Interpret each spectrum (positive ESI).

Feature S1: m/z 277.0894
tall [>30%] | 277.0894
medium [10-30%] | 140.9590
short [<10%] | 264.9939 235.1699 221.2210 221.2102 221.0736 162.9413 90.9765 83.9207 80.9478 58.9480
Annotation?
The ion is C9H18NaO8+. Another ion of the same compound would help confirm this. Retention time: 3.3 min.

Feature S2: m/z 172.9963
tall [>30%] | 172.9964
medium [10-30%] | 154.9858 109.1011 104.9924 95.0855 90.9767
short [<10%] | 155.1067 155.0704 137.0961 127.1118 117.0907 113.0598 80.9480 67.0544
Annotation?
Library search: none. No confident formula. Neutral losses: H2O to 154.9858. Retention time: 3.4 min.

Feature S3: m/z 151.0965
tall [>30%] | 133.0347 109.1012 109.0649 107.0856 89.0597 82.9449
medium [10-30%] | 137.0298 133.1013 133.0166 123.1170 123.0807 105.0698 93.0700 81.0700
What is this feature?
C6H15O4+; most likely C6H14O4 as [M+H]+. No structure assigned. Some main peaks are unassigned, so the spectrum may be mixed. Retention time: 3.5 min.

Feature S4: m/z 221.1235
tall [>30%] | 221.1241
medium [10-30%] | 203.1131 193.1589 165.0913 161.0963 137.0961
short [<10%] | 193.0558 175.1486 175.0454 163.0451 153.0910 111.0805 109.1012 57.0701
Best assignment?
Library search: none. No confident formula. Neutral losses: H2O to 203.1131. Retention time: 3.5 min.

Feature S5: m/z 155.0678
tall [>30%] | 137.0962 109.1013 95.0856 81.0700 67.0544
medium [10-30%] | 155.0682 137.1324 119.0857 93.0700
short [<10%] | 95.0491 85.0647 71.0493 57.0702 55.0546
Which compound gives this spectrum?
Best ion formula, uncertain: C6H12NaO3+. Some main peaks are unassigned, so the spectrum may be mixed. Retention time: 3.8 min.

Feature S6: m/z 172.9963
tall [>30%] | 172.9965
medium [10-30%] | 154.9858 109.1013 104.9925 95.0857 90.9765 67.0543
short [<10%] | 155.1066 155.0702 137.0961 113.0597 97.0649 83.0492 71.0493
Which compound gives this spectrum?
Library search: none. No confident formula. Neutral losses: H2O to 154.9858. Retention time: 3.8 min.

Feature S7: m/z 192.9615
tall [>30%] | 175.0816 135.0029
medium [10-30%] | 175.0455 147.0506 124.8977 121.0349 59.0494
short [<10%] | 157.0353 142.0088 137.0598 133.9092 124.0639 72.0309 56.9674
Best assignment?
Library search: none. No confident formula. Retention time: 3.8 min.

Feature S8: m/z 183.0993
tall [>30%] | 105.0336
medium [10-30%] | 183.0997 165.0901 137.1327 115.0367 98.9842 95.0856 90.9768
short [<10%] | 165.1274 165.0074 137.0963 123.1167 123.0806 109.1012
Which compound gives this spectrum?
Best ion formula, uncertain: C8H16NaO3+. Retention time: 3.8 min.

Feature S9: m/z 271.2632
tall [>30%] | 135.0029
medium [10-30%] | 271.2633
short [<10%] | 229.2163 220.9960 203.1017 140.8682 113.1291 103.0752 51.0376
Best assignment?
C17H35O2+; most likely C17H34O2 as [M+H]+. No structure assigned. Some main peaks are unassigned, so the spectrum may be mixed. Retention time: 3.8 min.

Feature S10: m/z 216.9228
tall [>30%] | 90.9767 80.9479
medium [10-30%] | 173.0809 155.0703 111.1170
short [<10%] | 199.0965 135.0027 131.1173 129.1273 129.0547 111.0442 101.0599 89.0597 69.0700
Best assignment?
Probably not a sample metabolite as such: salt cluster ion, C2H2O4ClNa4+. Retention time: 3.9 min.

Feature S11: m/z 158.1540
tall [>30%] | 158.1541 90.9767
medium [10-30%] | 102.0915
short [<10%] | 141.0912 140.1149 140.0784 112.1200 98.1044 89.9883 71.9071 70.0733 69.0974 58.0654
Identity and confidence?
Best ion formula, uncertain: C9H20NO+. Retention time: 3.9 min.

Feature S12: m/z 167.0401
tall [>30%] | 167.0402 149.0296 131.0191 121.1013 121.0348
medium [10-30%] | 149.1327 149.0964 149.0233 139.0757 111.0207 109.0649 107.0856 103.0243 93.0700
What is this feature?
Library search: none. No confident formula. Neutral losses: H2O to 149.0296, 2 H2O to 131.0191, CH2O2 to 121.0348, CH2O2 + H2O to 103.0243. Low-mass fragments fit 93.0700 C7H9+. Retention time: 3.9 min.

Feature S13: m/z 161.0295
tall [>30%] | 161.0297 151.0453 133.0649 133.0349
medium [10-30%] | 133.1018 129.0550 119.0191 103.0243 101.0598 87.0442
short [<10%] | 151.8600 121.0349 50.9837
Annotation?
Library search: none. No confident formula. Neutral losses: CO to 133.0349, C2H2O to 119.0191. Retention time: 3.9 min.

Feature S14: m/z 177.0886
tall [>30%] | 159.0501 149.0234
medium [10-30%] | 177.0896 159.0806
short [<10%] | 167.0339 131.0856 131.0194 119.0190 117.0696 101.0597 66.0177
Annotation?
The ion is C9H14NaO2+. Another ion of the same compound would help confirm this. Retention time: 4.1 min.

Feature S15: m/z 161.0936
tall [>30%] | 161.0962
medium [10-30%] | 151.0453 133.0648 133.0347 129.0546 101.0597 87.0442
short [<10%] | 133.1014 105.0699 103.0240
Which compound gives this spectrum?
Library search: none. No confident formula. Low-mass fragments fit 129.0546 C6H9O3+, 105.0699 C8H9+, 101.0597 C5H9O2+, 87.0442 C4H7O2+. Retention time: 4.1 min.

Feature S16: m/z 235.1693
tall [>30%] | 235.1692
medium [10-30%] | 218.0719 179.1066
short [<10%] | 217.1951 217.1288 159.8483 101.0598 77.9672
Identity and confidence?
Best ion formula, uncertain: C15H23O2+. Retention time: 4.1 min.

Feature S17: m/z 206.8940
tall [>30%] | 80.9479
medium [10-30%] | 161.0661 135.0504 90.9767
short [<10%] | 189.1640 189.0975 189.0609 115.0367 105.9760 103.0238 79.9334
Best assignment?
Probably not a sample metabolite as such: salt cluster ion, CHO2Cl2Na4+. Retention time: 4.2 min.

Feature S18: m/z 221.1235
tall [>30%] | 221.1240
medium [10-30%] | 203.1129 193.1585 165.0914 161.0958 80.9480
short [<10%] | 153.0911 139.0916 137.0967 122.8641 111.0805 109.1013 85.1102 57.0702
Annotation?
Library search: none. No confident formula. Neutral losses: H2O to 203.1129. Retention time: 4.2 min.

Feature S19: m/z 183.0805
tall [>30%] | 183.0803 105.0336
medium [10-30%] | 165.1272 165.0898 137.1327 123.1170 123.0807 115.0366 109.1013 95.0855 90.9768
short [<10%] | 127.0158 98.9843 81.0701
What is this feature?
C13H11O+; most likely C13H10O as [M+H]+. No structure assigned. Retention time: 4.5 min.

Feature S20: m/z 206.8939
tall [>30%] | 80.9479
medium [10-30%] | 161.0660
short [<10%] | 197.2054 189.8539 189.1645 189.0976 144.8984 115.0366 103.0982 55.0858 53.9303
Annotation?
Probably not a sample metabolite as such: salt cluster ion, CHO2Cl2Na4+. Retention time: 4.5 min.

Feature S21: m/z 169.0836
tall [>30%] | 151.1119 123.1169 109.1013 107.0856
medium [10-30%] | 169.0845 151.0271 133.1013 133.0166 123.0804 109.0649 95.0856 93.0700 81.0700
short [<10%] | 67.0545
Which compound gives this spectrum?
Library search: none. No confident formula. Retention time: 4.5 min.

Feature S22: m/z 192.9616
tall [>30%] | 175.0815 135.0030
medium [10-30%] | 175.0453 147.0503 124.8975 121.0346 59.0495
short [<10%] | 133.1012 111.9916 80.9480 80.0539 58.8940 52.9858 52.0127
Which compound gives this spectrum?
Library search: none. No confident formula. Retention time: 4.5 min.

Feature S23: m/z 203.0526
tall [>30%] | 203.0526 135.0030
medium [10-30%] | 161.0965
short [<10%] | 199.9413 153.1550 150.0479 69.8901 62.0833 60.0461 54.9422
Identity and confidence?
Best ion formula, uncertain: C6H12NaO6+. Another ion of the same compound would help confirm this. Some main peaks are unassigned, so the spectrum may be mixed. Retention time: 4.5 min.

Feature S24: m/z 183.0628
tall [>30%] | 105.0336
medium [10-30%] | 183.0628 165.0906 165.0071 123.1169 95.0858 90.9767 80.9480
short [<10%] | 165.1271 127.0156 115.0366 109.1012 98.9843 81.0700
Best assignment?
Best ion formula, uncertain: C7H12NaO4+. Retention time: 4.6 min.
Annotated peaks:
  m/z 183.0628 C7H12NaO4+ precursor
  m/z 115.0366 C3H8NaO3+ loss of C4H4O
  m/z 105.0336 C7H5O+ loss of H7NaO3
  m/z 81.0700 C6H9+
Ranked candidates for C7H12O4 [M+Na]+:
  8% 3,3-Dimethylglutaric acid, CC(C)(CC(=O)O)CC(=O)O
  6% 2,2-dimethylglutaric acid, CC(C)(CCC(=O)O)C(=O)O
  86% other

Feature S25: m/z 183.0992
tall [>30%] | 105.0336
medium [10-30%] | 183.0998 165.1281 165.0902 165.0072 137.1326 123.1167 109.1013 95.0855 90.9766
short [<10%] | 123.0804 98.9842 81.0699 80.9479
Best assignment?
Best ion formula, uncertain: C8H16NaO3+. Some main peaks are unassigned, so the spectrum may be mixed. Retention time: 4.6 min.

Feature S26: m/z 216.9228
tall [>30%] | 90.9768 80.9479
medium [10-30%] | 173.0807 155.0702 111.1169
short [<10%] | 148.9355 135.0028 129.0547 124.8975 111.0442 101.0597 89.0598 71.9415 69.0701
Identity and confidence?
Probably not a sample metabolite as such: salt cluster ion, C2H2O4ClNa4+. Retention time: 4.6 min.

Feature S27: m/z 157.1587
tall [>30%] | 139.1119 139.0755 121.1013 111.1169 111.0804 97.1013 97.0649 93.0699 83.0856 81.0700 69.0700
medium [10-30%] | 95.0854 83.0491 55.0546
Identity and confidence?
C10H21O+; most likely C10H20O as [M+H]+. No structure assigned. Retention time: 4.6 min.

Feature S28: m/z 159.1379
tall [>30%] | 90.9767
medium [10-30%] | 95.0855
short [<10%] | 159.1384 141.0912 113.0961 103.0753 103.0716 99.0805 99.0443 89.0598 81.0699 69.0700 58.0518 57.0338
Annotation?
C9H19O2+; most likely C9H18O2 as [M+H]+. No structure assigned. Some main peaks are unassigned, so the spectrum may be mixed. Retention time: 4.7 min.

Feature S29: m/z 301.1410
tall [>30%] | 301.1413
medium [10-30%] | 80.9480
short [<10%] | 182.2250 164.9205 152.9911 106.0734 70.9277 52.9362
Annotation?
Best ion formula, uncertain: C16H22NaO4+. Retention time: 4.8 min.

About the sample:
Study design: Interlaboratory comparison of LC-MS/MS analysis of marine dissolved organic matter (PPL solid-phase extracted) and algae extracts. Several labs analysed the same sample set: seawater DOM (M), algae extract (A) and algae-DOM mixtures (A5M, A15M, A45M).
Run type: blank
Method: laboratory 24
Study: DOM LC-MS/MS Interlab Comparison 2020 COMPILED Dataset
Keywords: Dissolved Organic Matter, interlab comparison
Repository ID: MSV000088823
